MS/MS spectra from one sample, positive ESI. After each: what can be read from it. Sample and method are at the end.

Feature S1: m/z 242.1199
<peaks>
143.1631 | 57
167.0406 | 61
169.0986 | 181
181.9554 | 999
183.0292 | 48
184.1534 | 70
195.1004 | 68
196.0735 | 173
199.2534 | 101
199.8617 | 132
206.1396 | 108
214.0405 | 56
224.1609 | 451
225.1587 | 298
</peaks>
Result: Tentative composition C12H20NO2S+. A better scan would help confirm this. Some main peaks are unassigned, so the spectrum may be mixed. Elutes at 31.0 min.

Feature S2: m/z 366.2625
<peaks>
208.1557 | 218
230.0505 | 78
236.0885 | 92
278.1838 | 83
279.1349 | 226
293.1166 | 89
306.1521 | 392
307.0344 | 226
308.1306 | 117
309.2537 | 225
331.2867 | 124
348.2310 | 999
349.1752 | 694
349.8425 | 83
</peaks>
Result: Tentative composition C21H36NO4+. A better scan would help confirm this. Some main peaks are unassigned, so the spectrum may be mixed. Elutes at 31.3 min.

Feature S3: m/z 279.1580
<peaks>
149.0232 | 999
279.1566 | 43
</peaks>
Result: Likely formula C16H22O4 ([M+H]+, ion C16H23O4+). Elutes at 31.4 min.
Ranked candidates for C16H22O4 [M+H]+: 0.27 Dibutyl phthalate, CCCCOC(=O)c1ccccc1C(=O)OCCCC | 0.06 Diisobutyl phthalate, CC(C)COC(=O)c1ccccc1C(=O)OCC(C)C | 0.06 Octyl hydrogen phthalate, CCCCCCCCOC(=O)c1ccccc1C(=O)O | 0.61 other
Annotated peaks: m/z 279.1566 C16H23O4+ (precursor) | m/z 149.0232 C8H5O3+ (loss of C8H18O)

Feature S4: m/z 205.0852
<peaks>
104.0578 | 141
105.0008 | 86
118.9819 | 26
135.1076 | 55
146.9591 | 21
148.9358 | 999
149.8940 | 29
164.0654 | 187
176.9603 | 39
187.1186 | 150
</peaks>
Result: Tentative composition C12H13O3+. A better scan would help confirm this. Some main peaks are unassigned, so the spectrum may be mixed. Elutes at 31.4 min.

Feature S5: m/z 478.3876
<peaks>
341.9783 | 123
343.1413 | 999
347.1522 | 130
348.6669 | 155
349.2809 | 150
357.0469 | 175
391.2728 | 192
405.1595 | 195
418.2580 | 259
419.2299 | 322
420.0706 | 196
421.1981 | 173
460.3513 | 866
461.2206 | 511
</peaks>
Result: Tentative composition C29H52NO4+. A better scan would help confirm this. Some main peaks are unassigned, so the spectrum may be mixed. Elutes at 31.5 min.

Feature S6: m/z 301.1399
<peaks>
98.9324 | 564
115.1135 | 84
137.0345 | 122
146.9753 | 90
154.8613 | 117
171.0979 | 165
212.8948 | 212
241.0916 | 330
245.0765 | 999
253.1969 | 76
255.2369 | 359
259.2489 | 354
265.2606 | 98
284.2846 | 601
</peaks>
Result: Tentative composition C16H22NaO4+. A better scan would help confirm this. Elutes at 31.6 min.

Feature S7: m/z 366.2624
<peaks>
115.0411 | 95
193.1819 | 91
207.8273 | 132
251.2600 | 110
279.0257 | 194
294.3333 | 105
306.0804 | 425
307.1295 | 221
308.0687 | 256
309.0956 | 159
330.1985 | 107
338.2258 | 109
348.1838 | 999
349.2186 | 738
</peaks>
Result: Tentative composition C21H36NO4+. A better scan would help confirm this. Some main peaks are unassigned, so the spectrum may be mixed. Elutes at 31.7 min.

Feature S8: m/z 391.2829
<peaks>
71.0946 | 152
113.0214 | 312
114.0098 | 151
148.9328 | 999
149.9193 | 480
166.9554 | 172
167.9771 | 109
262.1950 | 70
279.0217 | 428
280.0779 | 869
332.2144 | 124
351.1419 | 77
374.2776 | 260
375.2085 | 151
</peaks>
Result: The ion is C24H39O4+. A better scan would help confirm this. Some main peaks are unassigned, so the spectrum may be mixed. Elutes at 32.0 min.

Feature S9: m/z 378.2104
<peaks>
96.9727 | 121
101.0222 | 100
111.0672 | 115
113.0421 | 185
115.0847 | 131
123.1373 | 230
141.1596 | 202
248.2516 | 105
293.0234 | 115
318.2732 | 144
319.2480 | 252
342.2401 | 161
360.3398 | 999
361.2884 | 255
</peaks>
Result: Tentative composition C17H32NO8+. A better scan would help confirm this. Some main peaks are unassigned, so the spectrum may be mixed. Elutes at 32.0 min.

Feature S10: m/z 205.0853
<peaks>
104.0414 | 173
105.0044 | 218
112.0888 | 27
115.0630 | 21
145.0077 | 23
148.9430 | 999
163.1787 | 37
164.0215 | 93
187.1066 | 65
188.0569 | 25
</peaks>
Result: The ion is C12H13O3+. A better scan would help confirm this. Some main peaks are unassigned, so the spectrum may be mixed. Elutes at 32.0 min.

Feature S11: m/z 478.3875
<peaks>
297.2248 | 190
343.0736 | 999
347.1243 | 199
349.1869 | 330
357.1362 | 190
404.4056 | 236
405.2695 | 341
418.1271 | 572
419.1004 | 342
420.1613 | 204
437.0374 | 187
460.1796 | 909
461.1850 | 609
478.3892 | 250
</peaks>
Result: Tentative composition C29H52NO4+. A better scan would help confirm this. Some main peaks are unassigned, so the spectrum may be mixed. Elutes at 32.4 min.

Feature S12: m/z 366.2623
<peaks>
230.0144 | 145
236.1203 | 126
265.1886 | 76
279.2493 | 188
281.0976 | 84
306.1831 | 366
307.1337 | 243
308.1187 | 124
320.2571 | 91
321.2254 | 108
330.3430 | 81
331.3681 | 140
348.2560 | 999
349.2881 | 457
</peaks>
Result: Tentative composition C21H36NO4+. Elutes at 32.4 min.

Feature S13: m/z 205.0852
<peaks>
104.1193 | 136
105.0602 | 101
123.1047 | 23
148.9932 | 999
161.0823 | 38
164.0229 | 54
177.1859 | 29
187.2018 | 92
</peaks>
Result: The ion is C12H13O3+. A better scan would help confirm this. Some main peaks are unassigned, so the spectrum may be mixed. Elutes at 32.5 min.

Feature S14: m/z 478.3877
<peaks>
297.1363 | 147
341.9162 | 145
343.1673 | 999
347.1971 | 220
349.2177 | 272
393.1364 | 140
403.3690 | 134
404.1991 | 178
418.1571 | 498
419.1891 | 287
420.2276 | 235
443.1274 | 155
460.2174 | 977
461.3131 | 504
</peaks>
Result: Tentative composition C29H52NO4+. Some main peaks are unassigned, so the spectrum may be mixed. Elutes at 32.8 min.

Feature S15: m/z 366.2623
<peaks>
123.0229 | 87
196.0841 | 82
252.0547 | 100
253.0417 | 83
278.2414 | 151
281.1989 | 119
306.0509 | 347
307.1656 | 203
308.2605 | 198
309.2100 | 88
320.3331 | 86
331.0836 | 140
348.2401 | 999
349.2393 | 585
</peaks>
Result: Tentative composition C21H36NO4+. A better scan would help confirm this. Some main peaks are unassigned, so the spectrum may be mixed. Elutes at 32.8 min.

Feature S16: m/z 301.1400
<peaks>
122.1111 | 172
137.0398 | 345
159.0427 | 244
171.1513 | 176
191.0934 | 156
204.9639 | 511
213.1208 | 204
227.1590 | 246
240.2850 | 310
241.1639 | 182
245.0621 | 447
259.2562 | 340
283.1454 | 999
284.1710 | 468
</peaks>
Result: Tentative composition C16H22NaO4+. A better scan would help confirm this. Elutes at 32.9 min.

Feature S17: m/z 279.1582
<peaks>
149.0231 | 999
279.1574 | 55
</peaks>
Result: Likely formula C16H22O4 ([M+H]+, ion C16H23O4+). Elutes at 32.9 min.
Ranked candidates for C16H22O4 [M+H]+: 0.27 Dibutyl phthalate, CCCCOC(=O)c1ccccc1C(=O)OCCCC | 0.08 Diisobutyl phthalate, CC(C)COC(=O)c1ccccc1C(=O)OCC(C)C | 0.08 Octyl hydrogen phthalate, CCCCCCCCOC(=O)c1ccccc1C(=O)O | 0.57 other
Annotated peaks: m/z 279.1574 C16H23O4+ (precursor) | m/z 149.0231 C8H5O3+ (loss of C8H18O)

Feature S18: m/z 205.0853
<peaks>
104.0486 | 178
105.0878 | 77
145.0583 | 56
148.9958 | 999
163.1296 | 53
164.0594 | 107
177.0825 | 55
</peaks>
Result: The ion is C12H13O3+. A better scan would help confirm this. Some main peaks are unassigned, so the spectrum may be mixed. Elutes at 32.9 min.

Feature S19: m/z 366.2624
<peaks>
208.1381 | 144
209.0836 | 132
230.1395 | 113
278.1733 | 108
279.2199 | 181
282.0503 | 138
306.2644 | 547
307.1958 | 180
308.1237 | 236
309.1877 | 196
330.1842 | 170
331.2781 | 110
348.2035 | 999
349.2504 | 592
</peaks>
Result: Tentative composition C21H36NO4+. Some main peaks are unassigned, so the spectrum may be mixed. Elutes at 33.3 min.

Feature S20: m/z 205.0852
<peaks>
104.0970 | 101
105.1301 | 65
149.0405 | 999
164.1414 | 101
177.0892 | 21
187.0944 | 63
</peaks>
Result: Likely siloxane background ion. A better scan would help confirm this. Elutes at 33.4 min.

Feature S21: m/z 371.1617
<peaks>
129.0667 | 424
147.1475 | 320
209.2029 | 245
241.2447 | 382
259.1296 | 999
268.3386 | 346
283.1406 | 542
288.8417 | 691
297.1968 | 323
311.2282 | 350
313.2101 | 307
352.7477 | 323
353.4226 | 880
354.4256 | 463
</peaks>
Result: No confident match or formula. Elutes at 33.6 min.

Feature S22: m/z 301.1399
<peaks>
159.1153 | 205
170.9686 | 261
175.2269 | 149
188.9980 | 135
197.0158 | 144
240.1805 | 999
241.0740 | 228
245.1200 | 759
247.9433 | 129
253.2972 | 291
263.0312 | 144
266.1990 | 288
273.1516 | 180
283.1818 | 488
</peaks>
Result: Tentative composition C16H22NaO4+. A better scan would help confirm this. Elutes at 33.6 min.

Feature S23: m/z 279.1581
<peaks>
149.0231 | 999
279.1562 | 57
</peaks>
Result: Likely formula C16H22O4 ([M+H]+, ion C16H23O4+). Elutes at 33.6 min.
Ranked candidates for C16H22O4 [M+H]+: 0.27 Dibutyl phthalate, CCCCOC(=O)c1ccccc1C(=O)OCCCC | 0.07 Diisobutyl phthalate, CC(C)COC(=O)c1ccccc1C(=O)OCC(C)C | 0.06 Octyl hydrogen phthalate, CCCCCCCCOC(=O)c1ccccc1C(=O)O | 0.60 other
Annotated peaks: m/z 279.1562 C16H23O4+ (precursor) | m/z 149.0231 C8H5O3+ (loss of C8H18O)

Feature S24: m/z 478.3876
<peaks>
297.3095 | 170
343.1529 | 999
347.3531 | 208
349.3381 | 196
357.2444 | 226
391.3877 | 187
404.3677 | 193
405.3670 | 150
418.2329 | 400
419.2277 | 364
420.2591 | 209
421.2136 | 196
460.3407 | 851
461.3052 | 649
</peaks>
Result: Tentative composition C29H52NO4+. Some main peaks are unassigned, so the spectrum may be mixed. Elutes at 34.0 min.

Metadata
Organism: Homo sapiens
Instrument: LTQ Velos ETD
Method: LC-MS/MS lipidomics positive mode
Clinical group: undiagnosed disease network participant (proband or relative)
Material: blood plasma
Data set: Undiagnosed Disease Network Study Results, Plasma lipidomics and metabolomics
